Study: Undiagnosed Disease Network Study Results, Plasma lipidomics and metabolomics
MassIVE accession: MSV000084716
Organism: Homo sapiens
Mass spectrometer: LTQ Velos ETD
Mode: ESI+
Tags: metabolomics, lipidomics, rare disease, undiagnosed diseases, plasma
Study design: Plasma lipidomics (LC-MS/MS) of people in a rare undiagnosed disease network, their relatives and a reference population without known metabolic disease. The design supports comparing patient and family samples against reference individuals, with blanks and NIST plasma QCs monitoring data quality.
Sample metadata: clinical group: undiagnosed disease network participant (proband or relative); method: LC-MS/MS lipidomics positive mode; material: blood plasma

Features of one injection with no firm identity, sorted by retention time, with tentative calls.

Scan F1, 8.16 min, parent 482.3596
major, > 33 % at m/z 104.1068 [C5H14NO+], 482.3601 [C24H53NO6P+ (precursor)].
moderate, 8–33 % at m/z 184.0733 [C5H15NO4P+].
minor, ≤ 8 % at m/z 124.9997 [C2H6O4P+].
Call: Likely the lipid LPC O-16:0 (C24H52NO6P, [M+H]+). (p = 0.84)

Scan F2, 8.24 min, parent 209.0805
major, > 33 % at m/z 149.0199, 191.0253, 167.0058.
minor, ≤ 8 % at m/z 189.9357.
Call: Ion formula probably C11H13O4+. Much of the strong signal is not assigned to this ion.

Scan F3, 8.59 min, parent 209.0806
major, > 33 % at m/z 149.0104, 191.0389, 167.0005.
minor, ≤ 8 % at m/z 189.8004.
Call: Ion formula probably C11H13O4+. This scan alone may not settle the call. Much of the strong signal is not assigned to this ion.

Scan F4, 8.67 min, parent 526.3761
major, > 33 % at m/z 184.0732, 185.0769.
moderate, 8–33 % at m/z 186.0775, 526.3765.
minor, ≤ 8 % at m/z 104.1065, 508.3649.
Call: Ion formula C26H55NO7P+; adduct and structure open. Likely class: Glycerophospholipids. What was isolated is the M+2 isotope of that ion. (p = 0.94)

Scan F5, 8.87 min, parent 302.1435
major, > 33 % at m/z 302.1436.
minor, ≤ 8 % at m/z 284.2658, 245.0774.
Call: Ion formula probably C16H22NaO4+. What was isolated is the M+1 isotope of that ion.

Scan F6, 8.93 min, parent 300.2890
major, > 33 % at m/z 283.2629 [C18H35O2+], 300.2890 [C18H38NO2+ (precursor)].
moderate, 8–33 % at m/z 282.2789 [C18H36NO+], 95.0851 [C7H11+], 239.2367 [C16H31O+].
minor, ≤ 8 % at m/z 109.1009 [C8H13+], 123.1167 [C9H15+], 97.1008.
Call: Likely Palmitoylethanolamide, CCCCCCCCCCCCCCCC(=O)NCCO or a close isomer (C18H37NO2, [M+H]+). Likely class: Organonitrogen compounds. (p = 0.74).
Possible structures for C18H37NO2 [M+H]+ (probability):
  Palmitoylethanolamide, CCCCCCCCCCCCCCCC(=O)NCCO 0.74
  2-aminoethyl hexadecanoate, CCCCCCCCCCCCCCCC(=O)OCCN 0.04
  something else 0.22

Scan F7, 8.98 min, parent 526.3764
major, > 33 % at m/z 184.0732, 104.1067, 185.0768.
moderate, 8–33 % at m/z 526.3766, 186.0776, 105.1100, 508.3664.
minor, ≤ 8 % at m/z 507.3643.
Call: Ion formula C26H55NO7P+; adduct and structure open. Likely class: Glycerophospholipids. What was isolated is the M+2 isotope of that ion. (p = 0.97)

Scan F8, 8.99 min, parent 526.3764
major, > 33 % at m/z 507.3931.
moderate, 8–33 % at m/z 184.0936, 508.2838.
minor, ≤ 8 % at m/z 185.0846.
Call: Ion formula probably C26H55NO7P+. What was isolated is the M+2 isotope of that ion.

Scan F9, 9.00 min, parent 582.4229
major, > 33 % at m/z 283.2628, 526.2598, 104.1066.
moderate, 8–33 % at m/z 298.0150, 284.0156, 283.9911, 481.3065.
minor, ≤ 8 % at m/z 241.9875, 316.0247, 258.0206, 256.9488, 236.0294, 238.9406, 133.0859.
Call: By mass alone: 133.0859 C6H13O3+, 104.1066 C5H14NO+.

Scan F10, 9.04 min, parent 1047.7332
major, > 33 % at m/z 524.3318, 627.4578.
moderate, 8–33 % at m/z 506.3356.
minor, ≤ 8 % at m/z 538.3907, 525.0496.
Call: Ion formula C52H109N2O14P2+; adduct and structure open. This scan alone may not settle the call. Much of the strong signal is not assigned to this ion.

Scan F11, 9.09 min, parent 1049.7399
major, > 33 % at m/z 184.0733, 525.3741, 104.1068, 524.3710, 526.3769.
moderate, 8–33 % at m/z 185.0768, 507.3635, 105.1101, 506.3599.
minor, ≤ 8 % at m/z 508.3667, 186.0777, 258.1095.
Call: Ion formula probably C52H109N2O14P2+. What was isolated is the M+2 isotope of that ion.

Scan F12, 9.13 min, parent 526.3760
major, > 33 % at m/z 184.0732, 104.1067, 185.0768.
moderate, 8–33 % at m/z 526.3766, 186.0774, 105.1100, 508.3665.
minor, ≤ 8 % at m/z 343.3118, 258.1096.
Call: Ion formula probably C26H55NO7P+. What was isolated is the M+2 isotope of that ion. (p = 0.87)

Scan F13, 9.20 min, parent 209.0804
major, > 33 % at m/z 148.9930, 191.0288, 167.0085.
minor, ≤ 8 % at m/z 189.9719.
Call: Ion formula probably C11H13O4+. This scan alone may not settle the call. Much of the strong signal is not assigned to this ion.

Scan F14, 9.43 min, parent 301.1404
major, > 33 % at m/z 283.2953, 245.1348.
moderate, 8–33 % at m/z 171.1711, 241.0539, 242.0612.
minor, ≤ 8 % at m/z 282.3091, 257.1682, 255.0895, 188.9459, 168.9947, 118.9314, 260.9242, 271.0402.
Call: Ion formula C16H22NaO4+; adduct and structure open. Another ion of the same compound would help confirm this.

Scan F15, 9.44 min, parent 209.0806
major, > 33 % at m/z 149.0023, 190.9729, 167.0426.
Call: Ion formula probably C11H13O4+. This scan alone may not settle the call. Much of the strong signal is not assigned to this ion.
